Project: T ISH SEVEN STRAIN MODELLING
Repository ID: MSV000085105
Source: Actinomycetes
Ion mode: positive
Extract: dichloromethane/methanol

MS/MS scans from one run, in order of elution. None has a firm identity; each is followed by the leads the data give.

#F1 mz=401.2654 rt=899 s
(124.112, 9)(C8H14N+) (138.092, 7)(C8H12NO+) (139.099, 23)
(140.106, 14) (155.118, 6)(C8H15N2O+) (156.102, 11)(C8H14NO2+)
(166.122, 15)(C10H16NO+) (181.134, 7)(C10H17N2O+) (183.148, 34)(C10H19N2O+)
(184.132, 22)(C10H18NO2+) (197.129, 10)(C10H17N2O2+) (198.136, 6)
(199.145, 4)(C10H19N2O2+) (225.159, 48)(C12H21N2O2+ (loss of C8H16O4)) (241.154, 43)(C12H21N2O3+ (loss of C8H16O3))
(243.169, 100)(C12H23N2O3+ (loss of C8H14O3)) (259.165, 15)(C12H23N2O4+ (loss of C8H14O2)) (306.934, 6)
(313.215, 7) (337.254, 4) (367.261, 6)
(383.257, 10)
Best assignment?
Likely formula C20H36N2O6 ([M+H]+, ion C20H37N2O6+). Estimated probability 0.74.

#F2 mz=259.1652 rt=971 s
(130.086, 6)(C6H12NO2+ (loss of C6H11NO2)) (140.107, 18) (165.024, 10)
(182.118, 22) (199.144, 44)(C10H19N2O2+ (loss of C2H4O2)) (217.940, 35)
(225.160, 7) (235.951, 13) (241.155, 100)(C12H21N2O3+ (loss of H2O))
(241.200, 8)
Best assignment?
Likely formula C12H22N2O4 ([M+H]+, ion C12H23N2O4+). Estimated probability 0.83.

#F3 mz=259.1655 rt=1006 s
(122.097, 5)(C8H12N+ (loss of C4H11NO4)) (130.087, 5)(C6H12NO2+ (loss of C6H11NO2)) (140.107, 20)
(165.024, 10) (182.118, 27) (199.145, 47)(C10H19N2O2+ (loss of C2H4O2))
(217.941, 38) (225.161, 7) (235.951, 13)
(241.155, 100)(C12H21N2O3+ (loss of H2O)) (241.200, 9)
What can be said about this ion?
Likely formula C12H22N2O4 ([M+H]+, ion C12H23N2O4+). Estimated probability 0.83.

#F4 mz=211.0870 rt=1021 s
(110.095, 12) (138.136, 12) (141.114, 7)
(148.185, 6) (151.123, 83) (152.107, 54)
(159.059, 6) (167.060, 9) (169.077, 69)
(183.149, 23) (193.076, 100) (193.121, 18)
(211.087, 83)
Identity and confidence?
Likely formula C13H10N2O ([M+H]+, ion C13H11N2O+).

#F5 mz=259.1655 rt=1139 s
(130.086, 4)(C6H12NO2+ (loss of C6H11NO2)) (139.122, 5)(C8H15N2+ (loss of C4H8O4)) (140.107, 17)
(165.024, 9) (177.085, 11) (181.133, 4)(C10H17N2O+ (loss of C2H6O3))
(182.118, 24) (199.144, 50)(C10H19N2O2+ (loss of C2H4O2)) (217.940, 42)
(225.159, 9) (235.951, 17) (241.155, 100)(C12H21N2O3+ (loss of H2O))
(241.200, 6)
What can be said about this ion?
Likely formula C12H22N2O4 ([M+H]+, ion C12H23N2O4+). Estimated probability 0.83.

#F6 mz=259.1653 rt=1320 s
(130.086, 7)(C6H12NO2+ (loss of C6H11NO2)) (140.107, 20) (165.024, 5)
(177.086, 4)(C6H13N2O4+ (loss of C6H10)) (182.117, 21) (199.144, 45)(C10H19N2O2+ (loss of C2H4O2))
(217.940, 43) (225.159, 9) (235.950, 13)
(241.154, 100)(C12H21N2O3+ (loss of H2O)) (241.200, 4)
Best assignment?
Likely formula C12H22N2O4 ([M+H]+, ion C12H23N2O4+). Estimated probability 0.83.

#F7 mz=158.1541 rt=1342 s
(116.107, 100)(C6H14NO+ (loss of C3H6)) (126.091, 5) (130.122, 10)(C7H16NO+ (loss of C2H4))
(142.927, 5) (143.815, 5) (149.891, 5)
Annotation?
Likely formula C9H19NO ([M+H]+, ion C9H20NO+). Estimated probability 0.89.

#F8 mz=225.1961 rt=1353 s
(124.111, 33)(C8H14N+ (loss of C5H11NO)) (125.095, 10)(C8H13O+ (loss of C5H12N2)) (126.091, 11)(C7H12NO+ (loss of C6H13N))
(140.107, 48) (143.117, 100)(C7H15N2O+ (loss of C6H10)) (147.043, 10)
(165.138, 37)(C10H17N2+ (loss of C3H8O)) (166.122, 98)(C10H16NO+ (loss of C3H9N)) (183.030, 5)
(183.148, 29)(C10H19N2O+ (loss of C3H6)) (184.132, 11) (207.149, 5)
Best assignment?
Likely formula C13H24N2O ([M+H]+, ion C13H25N2O+). Estimated probability 0.86.
Chance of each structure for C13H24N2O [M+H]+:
  Dicyclohexylurea, O=C(NC1CCCCC1)NC1CCCCC1, p=0.38
  none of these, p=0.62

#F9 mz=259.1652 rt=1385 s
(130.086, 6)(C6H12NO2+ (loss of C6H11NO2)) (140.107, 21) (164.107, 4)(C10H14NO+ (loss of C2H9NO3))
(165.024, 5) (182.117, 21) (199.144, 42)(C10H19N2O2+ (loss of C2H4O2))
(217.940, 47) (225.159, 9) (235.950, 16)
(241.154, 100)(C12H21N2O3+ (loss of H2O)) (241.199, 6)
Best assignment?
Likely formula C12H22N2O4 ([M+H]+, ion C12H23N2O4+). Estimated probability 0.83.

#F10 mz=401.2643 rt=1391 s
(124.112, 12)(C8H14N+) (125.096, 6)(C8H13O+) (138.091, 16)(C8H12NO+)
(139.099, 19) (140.107, 12) (155.118, 10)(C8H15N2O+)
(156.102, 8)(C8H14NO2+) (166.122, 15)(C10H16NO+) (169.096, 6)(C8H13N2O2+)
(181.133, 5)(C10H17N2O+) (182.118, 7) (183.149, 42)(C10H19N2O+)
(184.133, 16)(C10H18NO2+) (197.128, 9)(C10H17N2O2+) (198.136, 16)
(225.159, 50)(C12H21N2O2+ (loss of C8H16O4)) (241.154, 48)(C12H21N2O3+ (loss of C8H16O3)) (243.170, 100)(C12H23N2O3+ (loss of C8H14O3))
(259.165, 22)(C12H23N2O4+ (loss of C8H14O2)) (306.933, 4) (311.195, 5)(C16H27N2O4+ (loss of C4H10O2))
(367.259, 12)
Which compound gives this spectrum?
Likely formula C20H36N2O6 ([M+H]+, ion C20H37N2O6+). Estimated probability 0.76.

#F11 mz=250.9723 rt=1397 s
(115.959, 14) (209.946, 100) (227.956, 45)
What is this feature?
Likely inorganic or metal-containing ion. Estimated probability 0.80.

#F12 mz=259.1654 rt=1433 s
(130.086, 7)(C6H12NO2+ (loss of C6H11NO2)) (140.107, 20) (165.023, 4)
(182.118, 26) (199.144, 49)(C10H19N2O2+ (loss of C2H4O2)) (217.940, 41)
(225.159, 7) (235.951, 14) (241.155, 100)(C12H21N2O3+ (loss of H2O))
(241.198, 7)
What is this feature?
Likely formula C12H22N2O4 ([M+H]+, ion C12H23N2O4+). Estimated probability 0.83.

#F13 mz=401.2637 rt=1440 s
(124.112, 10)(C8H14N+) (125.096, 6)(C8H13O+) (138.092, 14)(C8H12NO+)
(139.099, 21) (140.107, 9) (155.118, 9)(C8H15N2O+)
(156.101, 7)(C8H14NO2+) (166.123, 18)(C10H16NO+) (169.097, 6)(C8H13N2O2+)
(181.134, 4)(C10H17N2O+) (182.117, 7) (183.149, 35)(C10H19N2O+)
(184.133, 20)(C10H18NO2+) (197.128, 8)(C10H17N2O2+) (198.136, 18)
(225.159, 51)(C12H21N2O2+ (loss of C8H16O4)) (241.154, 49)(C12H21N2O3+ (loss of C8H16O3)) (243.170, 100)(C12H23N2O3+ (loss of C8H14O3))
(259.165, 22)(C12H23N2O4+ (loss of C8H14O2)) (311.197, 5)(C16H27N2O4+ (loss of C4H10O2)) (367.258, 14)
Annotation?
Likely formula C20H36N2O6 ([M+H]+, ion C20H37N2O6+). Estimated probability 0.76.

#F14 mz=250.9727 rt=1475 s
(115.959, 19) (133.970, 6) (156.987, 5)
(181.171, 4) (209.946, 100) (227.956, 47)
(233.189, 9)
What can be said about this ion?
Likely inorganic or metal-containing ion. Estimated probability 0.80.

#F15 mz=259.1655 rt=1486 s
(130.086, 5)(C6H12NO2+ (loss of C6H11NO2)) (140.107, 22) (164.107, 5)(C10H14NO+ (loss of C2H9NO3))
(165.024, 5) (182.118, 19) (199.144, 43)(C10H19N2O2+ (loss of C2H4O2))
(217.940, 42) (225.160, 5) (235.950, 14)
(241.155, 100)(C12H21N2O3+ (loss of H2O)) (241.198, 8)
Annotation?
Likely formula C12H22N2O4 ([M+H]+, ion C12H23N2O4+). Estimated probability 0.83.

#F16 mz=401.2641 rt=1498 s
(124.112, 13)(C8H14N+) (125.096, 7)(C8H13O+) (138.092, 14)(C8H12NO+)
(139.100, 21) (140.107, 13) (155.118, 10)(C8H15N2O+)
(156.102, 7)(C8H14NO2+) (166.123, 19)(C10H16NO+) (169.098, 5)(C8H13N2O2+)
(181.133, 5)(C10H17N2O+) (182.118, 7) (183.149, 36)(C10H19N2O+)
(184.133, 20)(C10H18NO2+) (197.129, 10)(C10H17N2O2+) (198.137, 15)
(225.160, 57)(C12H21N2O2+ (loss of C8H16O4)) (241.155, 56)(C12H21N2O3+ (loss of C8H16O3)) (243.171, 100)(C12H23N2O3+ (loss of C8H14O3))
(259.165, 23)(C12H23N2O4+ (loss of C8H14O2)) (311.198, 6)(C16H27N2O4+ (loss of C4H10O2)) (367.262, 13)
Best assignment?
Likely formula C20H36N2O6 ([M+H]+, ion C20H37N2O6+). Estimated probability 0.76.

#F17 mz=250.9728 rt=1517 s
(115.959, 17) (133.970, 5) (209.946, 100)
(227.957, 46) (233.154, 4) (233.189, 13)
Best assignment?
Likely inorganic or metal-containing ion. Estimated probability 0.80.

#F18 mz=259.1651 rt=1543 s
(130.086, 7)(C6H12NO2+ (loss of C6H11NO2)) (140.107, 22) (164.107, 4)(C10H14NO+ (loss of C2H9NO3))
(182.118, 22) (199.144, 50)(C10H19N2O2+ (loss of C2H4O2)) (217.940, 45)
(225.160, 8) (235.951, 16) (241.155, 100)(C12H21N2O3+ (loss of H2O))
(241.198, 6)
What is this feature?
Likely formula C12H22N2O4 ([M+H]+, ion C12H23N2O4+). Estimated probability 0.83.

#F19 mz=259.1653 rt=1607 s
(130.086, 5)(C6H12NO2+ (loss of C6H11NO2)) (140.107, 22) (182.118, 23)
(199.144, 45)(C10H19N2O2+ (loss of C2H4O2)) (200.128, 4)(C10H18NO3+ (loss of C2H5NO)) (217.940, 42)
(225.161, 7) (235.951, 16) (241.155, 100)(C12H21N2O3+ (loss of H2O))
(241.199, 6)
What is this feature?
Likely formula C12H22N2O4 ([M+H]+, ion C12H23N2O4+). Estimated probability 0.83.
